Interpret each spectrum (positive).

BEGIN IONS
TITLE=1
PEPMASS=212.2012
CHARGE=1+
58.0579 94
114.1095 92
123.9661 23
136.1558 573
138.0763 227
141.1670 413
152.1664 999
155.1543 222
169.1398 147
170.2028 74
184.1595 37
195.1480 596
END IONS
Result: Ion formula probably C13H26NO+. Much of the strong signal is not assigned to this ion. Elutes at 29.2 min.

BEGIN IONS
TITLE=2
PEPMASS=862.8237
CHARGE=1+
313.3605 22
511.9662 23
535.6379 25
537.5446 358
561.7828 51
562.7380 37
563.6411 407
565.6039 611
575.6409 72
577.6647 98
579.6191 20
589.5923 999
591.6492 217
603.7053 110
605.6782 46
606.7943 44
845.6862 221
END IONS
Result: Ion formula probably C55H108NO5+. Elutes at 29.1 min.

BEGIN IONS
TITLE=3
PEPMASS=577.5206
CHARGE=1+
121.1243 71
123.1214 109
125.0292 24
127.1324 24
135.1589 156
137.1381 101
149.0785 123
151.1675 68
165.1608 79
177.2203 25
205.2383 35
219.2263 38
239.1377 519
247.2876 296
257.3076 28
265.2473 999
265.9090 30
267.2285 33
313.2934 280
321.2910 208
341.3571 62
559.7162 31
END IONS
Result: Ion formula probably C37H69O4+. This scan alone may not settle the call. Much of the strong signal is not assigned to this ion. Elutes at 29.1 min.

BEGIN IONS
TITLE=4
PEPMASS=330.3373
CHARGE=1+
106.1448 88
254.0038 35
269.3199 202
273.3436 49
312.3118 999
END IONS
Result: The ion is C20H44NO2+. Much of the strong signal is not assigned to this ion. Elutes at 28.9 min.

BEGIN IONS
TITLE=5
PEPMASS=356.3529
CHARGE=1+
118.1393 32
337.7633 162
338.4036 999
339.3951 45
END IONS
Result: The ion is C22H46NO2+. Much of the strong signal is not assigned to this ion. Elutes at 29.1 min.

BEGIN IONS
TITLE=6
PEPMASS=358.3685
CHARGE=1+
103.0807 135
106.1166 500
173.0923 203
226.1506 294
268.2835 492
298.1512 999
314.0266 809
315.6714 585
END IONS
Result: Ion formula probably C22H48NO2+. Much of the strong signal is not assigned to this ion. Elutes at 29.0 min.

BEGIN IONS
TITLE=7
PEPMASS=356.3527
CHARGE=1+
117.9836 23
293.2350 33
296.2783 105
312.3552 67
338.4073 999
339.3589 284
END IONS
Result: The ion is C22H46NO2+. Much of the strong signal is not assigned to this ion. Elutes at 29.4 min.

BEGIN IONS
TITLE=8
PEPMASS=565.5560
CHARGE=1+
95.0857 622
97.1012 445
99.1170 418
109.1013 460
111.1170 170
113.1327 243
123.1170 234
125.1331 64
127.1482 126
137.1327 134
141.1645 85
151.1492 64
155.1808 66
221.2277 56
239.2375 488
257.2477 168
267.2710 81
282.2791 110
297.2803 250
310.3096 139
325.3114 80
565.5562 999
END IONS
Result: Candidate ion formulas, none certain: C37H73O3+ (86% of fragment height). Top candidate: [M+H]+ of C37H72O3. Under C37H73O3+: fragment formulas: 325.3114 C21H41O2+, 297.2803 C19H37O2+, 257.2477 C16H33O2+, 239.2375 C16H31O+, 221.2277 C16H29+, 155.1808 C11H23+, 151.1492 C11H19+, 141.1645 C10H21+, 137.1327 C10H17+, 127.1482 C9H19+, 125.1331 C9H17+, 123.1170 C9H15+, 113.1327 C8H17+, 111.1170 C8H15+, 109.1013 C8H13+, 99.1170 C7H15+, 97.1012 C7H13+, 95.0857 C7H11+. Elutes at 29.4 min.

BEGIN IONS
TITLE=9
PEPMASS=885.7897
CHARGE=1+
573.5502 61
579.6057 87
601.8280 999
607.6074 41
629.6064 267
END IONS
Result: The ion is C55H106NaO6+. This scan alone may not settle the call. Much of the strong signal is not assigned to this ion. Elutes at 29.2 min.

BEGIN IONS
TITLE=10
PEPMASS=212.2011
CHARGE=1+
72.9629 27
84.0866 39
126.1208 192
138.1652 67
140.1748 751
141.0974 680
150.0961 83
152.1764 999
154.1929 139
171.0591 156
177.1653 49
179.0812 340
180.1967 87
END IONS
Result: Ion formula probably C13H26NO+. Much of the strong signal is not assigned to this ion. Elutes at 29.4 min.

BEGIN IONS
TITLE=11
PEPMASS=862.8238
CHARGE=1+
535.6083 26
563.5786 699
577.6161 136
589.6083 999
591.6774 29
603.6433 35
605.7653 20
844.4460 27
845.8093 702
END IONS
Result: Ion formula probably C55H108NO5+. Elutes at 28.9 min.

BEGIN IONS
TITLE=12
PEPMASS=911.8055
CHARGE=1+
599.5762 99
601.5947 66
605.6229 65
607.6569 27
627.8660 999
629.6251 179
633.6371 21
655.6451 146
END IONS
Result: The ion is C57H108NaO6+. This scan alone may not settle the call. Much of the strong signal is not assigned to this ion. Elutes at 29.1 min.

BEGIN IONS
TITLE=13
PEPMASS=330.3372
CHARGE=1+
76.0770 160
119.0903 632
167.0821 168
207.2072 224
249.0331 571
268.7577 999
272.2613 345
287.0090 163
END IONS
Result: Ion formula probably C20H44NO2+. Much of the strong signal is not assigned to this ion. Elutes at 29.1 min.

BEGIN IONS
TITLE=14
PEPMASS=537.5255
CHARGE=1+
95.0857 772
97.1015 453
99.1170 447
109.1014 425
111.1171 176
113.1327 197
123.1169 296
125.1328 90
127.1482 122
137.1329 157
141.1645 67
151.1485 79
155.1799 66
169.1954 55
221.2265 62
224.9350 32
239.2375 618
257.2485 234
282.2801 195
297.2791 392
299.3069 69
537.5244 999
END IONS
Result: Candidate ion formulas, none certain: C35H69O3+ (92% of fragment height). Top candidate: [M+H]+ of C35H68O3. Under C35H69O3+: peaks explained: 297.2791 C19H37O2+, 257.2485 C16H33O2+, 239.2375 C16H31O+, 221.2265 C16H29+, 169.1954 C12H25+, 155.1799 C11H23+, 151.1485 C11H19+, 141.1645 C10H21+, 137.1329 C10H17+, 127.1482 C9H19+, 125.1328 C9H17+, 123.1169 C9H15+, 113.1327 C8H17+, 111.1171 C8H15+, 109.1014 C8H13+, 99.1170 C7H15+, 97.1015 C7H13+, 95.0857 C7H11+. Elutes at 29.0 min.

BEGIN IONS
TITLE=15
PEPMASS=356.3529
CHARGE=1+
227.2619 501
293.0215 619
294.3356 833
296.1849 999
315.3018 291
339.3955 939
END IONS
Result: The ion is C22H46NO2+. Much of the strong signal is not assigned to this ion. Elutes at 28.9 min.

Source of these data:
Species: Homo sapiens
Mass spectrometer: LTQ Orbitrap Velos
Strain: HEK293T
Material: cells
Treatment: viral protein M plasmid
Time: 48 h
Study: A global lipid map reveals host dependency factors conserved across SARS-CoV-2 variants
